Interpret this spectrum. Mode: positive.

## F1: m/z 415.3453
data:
  - {Mz: 415.3460, h: 1000, label: "precursor"}
  - {Mz: 119.0861, h: 691, label: "C9H11+"}
  - {Mz: 72.0811, h: 299, label: "C4H10N+"}
  - {Mz: 84.0812, h: 245, label: "C5H10N+"}
  - {Mz: 114.1031, h: 153, label: "C5H12N3+"}
  - {Mz: 91.0546, h: 136, label: "C7H7+"}
  - {Mz: 67.0546, h: 125, label: "C5H7+"}
  - {Mz: 93.0704, h: 115, label: "C7H9+"}
  - {Mz: 397.3101, h: 114, label: "C25H39N3O+•"}
  - {Mz: 81.0704, h: 95, label: "C6H9+"}
Interpretation: C25H43N4O+; most likely C25H42N4O as [M+H]+. No structure assigned. This scan alone may not settle the call. Eluted at 6.5 min.

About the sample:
Organism: Mus musculus
Instrument: Q Exactive
Study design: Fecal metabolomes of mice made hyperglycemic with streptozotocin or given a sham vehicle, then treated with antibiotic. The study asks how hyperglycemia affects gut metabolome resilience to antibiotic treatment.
Run details: strain: C57BL/6J; material: feces; method: Q Exactive
Project: Hyperglycemic Gut Antibiotic Resilience
